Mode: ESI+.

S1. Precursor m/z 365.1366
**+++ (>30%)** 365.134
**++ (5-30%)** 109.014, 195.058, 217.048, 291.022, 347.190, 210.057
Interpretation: Composition C20H22NaO5+; not identified further. This ion alone may not settle the call. Retention time: 118 s.

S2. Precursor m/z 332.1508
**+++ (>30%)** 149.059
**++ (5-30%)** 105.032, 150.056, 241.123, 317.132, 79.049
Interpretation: Likely Diethylene glycol dibenzoate, O=C(OCCOCCOC(=O)c1ccccc1)c1ccccc1 (C18H18O5, [M+NH4]+). Confidence 0.82. Retention time: 119 s.
Peak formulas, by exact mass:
  149.059: C9H9O2+
  150.056: C8H8NO2+
  241.123: C16H17O2+
Ranked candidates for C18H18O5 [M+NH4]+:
  Diethylene glycol dibenzoate, O=C(OCCOCCOC(=O)c1ccccc1)c1ccccc1, p=0.82
  not listed, p=0.18

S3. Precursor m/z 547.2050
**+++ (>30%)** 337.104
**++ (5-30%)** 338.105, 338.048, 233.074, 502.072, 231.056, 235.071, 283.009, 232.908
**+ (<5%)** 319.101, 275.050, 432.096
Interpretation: Tentative formulas, best first: C28H32N2NaO8+, score 0.09. Retention time: 119 s.

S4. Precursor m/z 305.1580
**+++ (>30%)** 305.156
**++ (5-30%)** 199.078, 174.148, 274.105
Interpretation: Composition C12H26NaO7+; not identified further. This ion alone may not settle the call. Retention time: 121 s.

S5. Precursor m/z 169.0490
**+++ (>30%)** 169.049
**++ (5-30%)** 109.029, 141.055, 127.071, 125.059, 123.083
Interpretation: C8H9O4+; most likely C8H8O4 as [M+H]+. No structure assigned. Confidence 0.80. Retention time: 122 s.
Peak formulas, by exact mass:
  109.029: C6H5O2+
  125.059: C7H9O2+
  141.055: C7H9O3+
  169.049: C8H9O4+ precursor
Ranked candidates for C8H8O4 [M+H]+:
  methyl 3-methyl-2,5-dioxocyclopent-3-ene-1-carboxylate, COC(=O)C1C(=O)C=C(C)C1=O, p=0.16
  (2-hydroxy-3-methoxyphenyl) formate, COc1cccc(OC=O)c1O, p=0.06
  (2-formyl-4-oxocyclopent-2-en-1-yl) acetate, CC(=O)OC1CC(=O)C=C1C=O, p=0.06
  not listed, p=0.72

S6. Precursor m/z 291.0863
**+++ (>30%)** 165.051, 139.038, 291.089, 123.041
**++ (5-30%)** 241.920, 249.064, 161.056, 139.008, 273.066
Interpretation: Composition C15H15O6+; not identified further. A better scan would help confirm this. Some main peaks are unassigned, so the spectrum may be mixed. Retention time: 123 s.

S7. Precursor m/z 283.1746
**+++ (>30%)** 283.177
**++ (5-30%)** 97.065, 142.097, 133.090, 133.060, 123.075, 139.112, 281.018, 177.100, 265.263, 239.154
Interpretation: Ion formula probably C12H27O7+. A better scan would help confirm this. Retention time: 126 s.

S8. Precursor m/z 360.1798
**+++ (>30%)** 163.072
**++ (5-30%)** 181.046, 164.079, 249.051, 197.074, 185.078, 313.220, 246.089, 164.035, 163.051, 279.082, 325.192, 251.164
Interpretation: Ion formula probably C20H26NO5+. A better scan would help confirm this. Some main peaks are unassigned, so the spectrum may be mixed. Retention time: 130 s.

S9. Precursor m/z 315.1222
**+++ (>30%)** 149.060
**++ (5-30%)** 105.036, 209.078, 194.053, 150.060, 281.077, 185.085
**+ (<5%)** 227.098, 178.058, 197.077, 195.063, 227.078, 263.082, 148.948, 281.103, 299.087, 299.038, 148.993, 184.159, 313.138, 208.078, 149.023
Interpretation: [M+H]+ of C18H18O5; best candidate, uncertain: Diethylene glycol dibenzoate, O=C(OCCOCCOC(=O)c1ccccc1)c1ccccc1. Confidence 0.56. Retention time: 133 s.
Peak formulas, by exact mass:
  149.060: C9H9O2+
Ranked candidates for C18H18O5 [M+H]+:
  Diethylene glycol dibenzoate, O=C(OCCOCCOC(=O)c1ccccc1)c1ccccc1, p=0.56
  not listed, p=0.44

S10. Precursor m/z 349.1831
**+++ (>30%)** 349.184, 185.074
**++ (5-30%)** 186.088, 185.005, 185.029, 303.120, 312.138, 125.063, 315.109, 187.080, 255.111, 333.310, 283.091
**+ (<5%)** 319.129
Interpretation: Ion formula probably C14H30NaO8+. This ion alone may not settle the call. Retention time: 136 s.

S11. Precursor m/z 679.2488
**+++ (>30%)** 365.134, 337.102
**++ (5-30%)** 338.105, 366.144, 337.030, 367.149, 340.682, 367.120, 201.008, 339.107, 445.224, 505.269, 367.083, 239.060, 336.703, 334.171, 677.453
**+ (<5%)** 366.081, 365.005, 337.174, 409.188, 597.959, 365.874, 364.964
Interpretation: Ion formula probably C35H35N8O5S+. A better scan would help confirm this. Confidence 0.62. Retention time: 137 s.
Peak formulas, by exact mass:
  201.008: C5H5N4O3S+
Ranked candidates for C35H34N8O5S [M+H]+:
  [C-]#[N+]C(=Cc1cc2c(s1)-c1ccc(N(C)CCOC(=O)NCc3ccc(COc4nc(N)nc5nc[nH]c45)cc3)cc1C2(C)C)C(=O)OC, p=0.21
  COC(=O)C(C#N)=Cc1cc2c(s1)-c1ccc(N(C)CCOC(=O)NCc3ccc(COc4nc(N)nc5nc[nH]c45)cc3)cc1C2(C)C, p=0.06
  not listed, p=0.73

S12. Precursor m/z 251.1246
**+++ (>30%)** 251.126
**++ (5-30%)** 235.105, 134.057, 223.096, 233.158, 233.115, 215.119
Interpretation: Ion formula probably C12H20NaO4+. This ion alone may not settle the call. Retention time: 137 s.

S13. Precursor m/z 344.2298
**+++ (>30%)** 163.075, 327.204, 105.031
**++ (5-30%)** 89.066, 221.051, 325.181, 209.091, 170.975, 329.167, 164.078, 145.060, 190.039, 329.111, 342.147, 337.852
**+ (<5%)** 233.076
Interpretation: Likely heptaethylene glycol, OCCOCCOCCOCCOCCOCCOCCO (C14H30O8, [M+NH4]+). Likely class: Organooxygen compounds. A better scan would help confirm this. Confidence 0.84. Retention time: 138 s.
Peak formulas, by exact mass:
  163.075: C10H11O2+
  327.204: C14H31O8+
Ranked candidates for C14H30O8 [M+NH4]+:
  heptaethylene glycol, OCCOCCOCCOCCOCCOCCOCCO, p=0.84
  not listed, p=0.16

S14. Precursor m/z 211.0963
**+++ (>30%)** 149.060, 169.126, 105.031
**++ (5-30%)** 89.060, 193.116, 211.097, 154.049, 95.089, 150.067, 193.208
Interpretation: [M+H]+ of C11H14O4; best candidate, uncertain: 2-(2-Hydroxyethoxy)ethyl benzoate, O=C(OCCOCCO)c1ccccc1. Retention time: 141 s.

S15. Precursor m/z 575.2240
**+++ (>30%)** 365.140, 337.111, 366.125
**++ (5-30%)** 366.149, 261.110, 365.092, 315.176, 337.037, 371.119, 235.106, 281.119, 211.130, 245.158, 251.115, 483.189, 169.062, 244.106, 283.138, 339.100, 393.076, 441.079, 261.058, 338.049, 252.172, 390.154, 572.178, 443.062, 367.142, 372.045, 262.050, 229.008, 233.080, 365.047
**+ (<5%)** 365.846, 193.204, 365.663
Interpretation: C31H36NaO9+; most likely C31H36O9 as [M+Na]+. No structure assigned. A better scan would help confirm this. Confidence 0.73. Retention time: 142 s.
Peak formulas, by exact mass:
  169.062: C10H10NaO+
  211.130: C10H20NaO3+
  251.115: C10H19O7+
  281.119: C18H17O3+
  283.138: C11H23O8+
  339.100: C21H16NaO3+
  367.142: C18H23O8+

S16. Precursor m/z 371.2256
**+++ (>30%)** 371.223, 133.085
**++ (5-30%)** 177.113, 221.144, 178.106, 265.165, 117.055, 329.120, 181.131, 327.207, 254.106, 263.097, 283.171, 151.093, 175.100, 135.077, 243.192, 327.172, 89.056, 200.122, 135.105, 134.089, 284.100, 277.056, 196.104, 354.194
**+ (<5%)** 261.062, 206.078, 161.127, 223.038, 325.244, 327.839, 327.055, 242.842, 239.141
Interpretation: Composition C16H35O9+; not identified further. Retention time: 146 s.

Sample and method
Species: Homo sapiens
MS platform: maXis
Preparation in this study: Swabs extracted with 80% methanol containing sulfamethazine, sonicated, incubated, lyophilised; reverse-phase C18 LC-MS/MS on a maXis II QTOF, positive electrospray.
This injection: extract: 80% methanol; material: skin swab; treatment: decomposition of donor body outdoors; method: reverse phase C18, positive ESI, maXis II; clinical group: deceased
Project: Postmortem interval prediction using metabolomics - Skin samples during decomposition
